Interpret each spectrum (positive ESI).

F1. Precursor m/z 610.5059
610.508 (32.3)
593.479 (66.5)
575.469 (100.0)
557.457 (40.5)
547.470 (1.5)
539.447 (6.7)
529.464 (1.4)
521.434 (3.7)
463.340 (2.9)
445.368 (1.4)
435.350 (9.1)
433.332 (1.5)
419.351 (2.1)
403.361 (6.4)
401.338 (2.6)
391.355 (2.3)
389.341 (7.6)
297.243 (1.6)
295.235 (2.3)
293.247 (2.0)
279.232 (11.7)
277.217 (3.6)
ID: Likely formula C36H64O6 ([M+NH4]+, ion C36H68NO6+). Confidence 0.98. RT 1.9 min.
Fragment ions: 279.232 C18H31O2+ | 389.341 C26H45O2+ | 539.447 C36H59O3+ (H9NO3 lost) | 557.457 C36H61O4+ (2 H2O + NH3 lost) | 593.479 C36H65O6+ (NH3 lost) | 610.508 precursor

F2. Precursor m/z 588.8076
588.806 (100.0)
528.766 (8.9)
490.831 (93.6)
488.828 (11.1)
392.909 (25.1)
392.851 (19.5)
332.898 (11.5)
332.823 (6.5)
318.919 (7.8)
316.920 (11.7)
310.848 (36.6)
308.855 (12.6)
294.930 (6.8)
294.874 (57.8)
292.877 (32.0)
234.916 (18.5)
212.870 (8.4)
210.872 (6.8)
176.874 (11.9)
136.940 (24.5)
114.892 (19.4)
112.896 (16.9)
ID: Likely inorganic or metal-containing ion. Confidence 0.80. RT 0.4 min.

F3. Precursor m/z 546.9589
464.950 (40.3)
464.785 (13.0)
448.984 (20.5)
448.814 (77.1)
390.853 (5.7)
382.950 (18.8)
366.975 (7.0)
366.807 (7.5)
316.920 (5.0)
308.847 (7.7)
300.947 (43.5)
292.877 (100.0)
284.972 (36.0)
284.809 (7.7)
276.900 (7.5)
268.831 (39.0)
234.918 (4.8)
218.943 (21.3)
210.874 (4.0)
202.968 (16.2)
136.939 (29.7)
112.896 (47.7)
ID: Likely inorganic or metal-containing ion. Confidence 0.80. RT 0.4 min.

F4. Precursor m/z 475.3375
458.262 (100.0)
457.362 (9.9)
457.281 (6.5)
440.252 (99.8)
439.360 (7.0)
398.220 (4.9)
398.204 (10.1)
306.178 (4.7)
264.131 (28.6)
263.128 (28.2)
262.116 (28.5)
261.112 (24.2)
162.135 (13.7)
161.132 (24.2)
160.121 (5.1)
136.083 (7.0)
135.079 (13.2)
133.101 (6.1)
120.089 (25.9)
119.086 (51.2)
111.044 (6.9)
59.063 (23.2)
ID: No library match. No confident formula. Small ions: 161.132 C12H17+, 133.101 C10H13+, 119.086 C9H11+. RT 1.0 min.

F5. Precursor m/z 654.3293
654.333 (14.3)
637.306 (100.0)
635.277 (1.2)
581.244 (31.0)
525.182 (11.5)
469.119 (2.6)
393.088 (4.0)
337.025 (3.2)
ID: Ion formula probably C33H54NO8P2+. Confidence 0.77. RT 2.5 min.
Fragment ions: 525.182 C25H35O8P2+ | 581.244 C29H43O8P2+ (C4H11N lost) | 637.306 C33H51O8P2+ (NH3 lost) | 654.333 precursor

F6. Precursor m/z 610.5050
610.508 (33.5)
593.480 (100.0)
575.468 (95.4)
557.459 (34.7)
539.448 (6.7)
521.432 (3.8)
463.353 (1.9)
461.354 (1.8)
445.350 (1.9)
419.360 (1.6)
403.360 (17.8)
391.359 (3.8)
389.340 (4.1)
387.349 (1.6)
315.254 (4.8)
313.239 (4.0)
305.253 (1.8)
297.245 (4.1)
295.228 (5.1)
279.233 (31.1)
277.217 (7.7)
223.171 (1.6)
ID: Likely formula C36H64O6 ([M+NH4]+, ion C36H68NO6+). RT 2.3 min.

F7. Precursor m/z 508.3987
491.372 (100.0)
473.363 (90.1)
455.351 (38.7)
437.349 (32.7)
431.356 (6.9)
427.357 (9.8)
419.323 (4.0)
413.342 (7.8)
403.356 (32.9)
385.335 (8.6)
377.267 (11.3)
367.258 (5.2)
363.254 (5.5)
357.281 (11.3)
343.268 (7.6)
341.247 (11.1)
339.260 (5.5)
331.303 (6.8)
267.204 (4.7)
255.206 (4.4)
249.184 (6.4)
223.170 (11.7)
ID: Ion formula probably C30H54NO5+. Confidence 0.60. RT 1.1 min.
Fragment ions: 223.170 C14H23O2+ | 249.184 C16H25O2+ | 363.254 C22H35O4+ | 377.267 C23H37O4+ | 403.356 C27H47O2+ | 413.342 C28H45O2+ (C2H9NO3 lost) | 427.357 C29H47O2+ (CH7NO3 lost) | 437.349 C26H47NO4+• | 455.351 C30H47O3+ (2 H2O + NH3 lost) | 473.363 C30H49O4+ (H2O + NH3 lost) | 491.372 C30H51O5+ (NH3 lost)

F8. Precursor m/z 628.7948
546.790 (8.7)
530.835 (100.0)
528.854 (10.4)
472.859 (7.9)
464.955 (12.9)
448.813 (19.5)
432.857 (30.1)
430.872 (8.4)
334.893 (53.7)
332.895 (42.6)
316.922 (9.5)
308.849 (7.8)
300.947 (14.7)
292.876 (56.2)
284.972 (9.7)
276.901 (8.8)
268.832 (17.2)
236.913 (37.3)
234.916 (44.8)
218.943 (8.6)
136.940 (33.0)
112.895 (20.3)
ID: Likely inorganic or metal-containing ion. Confidence 0.80. RT 0.4 min.

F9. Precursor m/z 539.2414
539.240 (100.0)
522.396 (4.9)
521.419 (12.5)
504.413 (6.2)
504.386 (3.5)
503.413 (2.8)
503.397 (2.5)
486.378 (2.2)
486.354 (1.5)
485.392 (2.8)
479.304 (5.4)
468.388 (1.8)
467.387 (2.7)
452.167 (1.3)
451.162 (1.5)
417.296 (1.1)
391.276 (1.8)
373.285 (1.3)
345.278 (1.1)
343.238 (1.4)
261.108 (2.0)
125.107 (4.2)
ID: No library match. No confident formula. Small ions: 125.107 C7H13N2+. RT 1.0 min.

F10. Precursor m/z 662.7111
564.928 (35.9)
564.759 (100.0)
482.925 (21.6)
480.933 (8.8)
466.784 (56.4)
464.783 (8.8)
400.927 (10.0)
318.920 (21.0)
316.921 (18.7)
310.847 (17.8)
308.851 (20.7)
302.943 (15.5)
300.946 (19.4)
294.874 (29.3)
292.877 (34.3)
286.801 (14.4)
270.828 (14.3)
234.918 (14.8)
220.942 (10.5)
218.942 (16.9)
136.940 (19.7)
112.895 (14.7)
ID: Likely inorganic or metal-containing ion. Confidence 0.65. RT 0.4 min.

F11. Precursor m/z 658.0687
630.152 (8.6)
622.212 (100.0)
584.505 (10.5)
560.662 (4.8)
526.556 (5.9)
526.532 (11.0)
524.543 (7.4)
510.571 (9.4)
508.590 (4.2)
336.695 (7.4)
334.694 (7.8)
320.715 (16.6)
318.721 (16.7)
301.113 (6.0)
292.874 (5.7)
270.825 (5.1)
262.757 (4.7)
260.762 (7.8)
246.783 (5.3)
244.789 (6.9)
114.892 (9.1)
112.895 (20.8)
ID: Likely inorganic or metal-containing ion. Confidence 0.65. RT 0.4 min.

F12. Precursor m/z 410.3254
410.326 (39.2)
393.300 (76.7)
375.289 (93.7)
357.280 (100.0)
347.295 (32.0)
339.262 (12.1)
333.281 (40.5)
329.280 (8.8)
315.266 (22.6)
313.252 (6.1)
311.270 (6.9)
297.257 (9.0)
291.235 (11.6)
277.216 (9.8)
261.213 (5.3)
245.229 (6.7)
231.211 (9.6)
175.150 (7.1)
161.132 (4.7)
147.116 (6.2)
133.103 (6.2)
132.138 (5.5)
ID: Ion formula probably C24H44NO4+. Confidence 0.54. RT 1.1 min.
Fragment ions: 161.132 C12H17+ | 231.211 C17H27+ | 277.216 C18H29O2+ | 297.257 C22H33+ | 313.252 C22H33O+ (C2H11NO3 lost) | 315.266 C22H35O+ (C2H9NO3 lost) | 347.295 C23H39O2+ (CH5NO2 lost) | 357.280 C24H37O2+ (2 H2O + NH3 lost) | 375.289 C24H39O3+ (H2O + NH3 lost) | 393.300 C24H41O4+ (NH3 lost) | 410.326 precursor

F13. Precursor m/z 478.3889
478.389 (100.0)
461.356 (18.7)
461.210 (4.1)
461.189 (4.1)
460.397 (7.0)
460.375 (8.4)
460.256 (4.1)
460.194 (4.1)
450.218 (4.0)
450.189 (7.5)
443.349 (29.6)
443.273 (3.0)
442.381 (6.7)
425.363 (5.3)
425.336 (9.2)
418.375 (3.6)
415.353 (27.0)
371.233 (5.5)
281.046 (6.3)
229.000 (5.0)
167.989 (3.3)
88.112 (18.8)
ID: Ion formula probably C29H52NO4+. RT 2.0 min.

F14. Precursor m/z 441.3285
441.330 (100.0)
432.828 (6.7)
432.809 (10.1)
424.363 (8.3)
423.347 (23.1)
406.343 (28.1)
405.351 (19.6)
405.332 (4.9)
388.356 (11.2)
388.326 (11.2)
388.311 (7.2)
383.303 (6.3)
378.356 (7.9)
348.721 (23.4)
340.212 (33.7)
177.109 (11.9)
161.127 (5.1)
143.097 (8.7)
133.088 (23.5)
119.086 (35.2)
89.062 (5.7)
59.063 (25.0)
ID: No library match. No confident formula. Neutral losses: HCl to 405.351. Small ions: 119.086 C9H11+. RT 1.5 min.

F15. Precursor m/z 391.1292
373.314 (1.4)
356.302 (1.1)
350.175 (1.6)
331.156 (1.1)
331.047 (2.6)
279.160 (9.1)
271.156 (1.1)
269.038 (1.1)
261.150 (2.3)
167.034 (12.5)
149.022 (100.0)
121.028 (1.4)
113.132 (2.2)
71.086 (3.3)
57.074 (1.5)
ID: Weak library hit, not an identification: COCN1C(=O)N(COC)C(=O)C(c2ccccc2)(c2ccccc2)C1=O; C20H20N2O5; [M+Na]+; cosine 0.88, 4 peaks. No confident formula. RT 1.5 min.

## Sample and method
Organism or sample type: Homo sapiens
Study design: Plasma from patients in an intensive weight management clinic was profiled by untargeted metabolomics. Patients differed in glycemic status (normoglycemic, pre-diabetic, diabetic) and in the presence of neuropathy. The design supports comparing these groups.
Method: reversed-phase LC-MS QTOF positive mode
Material: plasma
Clinical group: Pre-diabetic
Neuropathy: no neuropathy
Data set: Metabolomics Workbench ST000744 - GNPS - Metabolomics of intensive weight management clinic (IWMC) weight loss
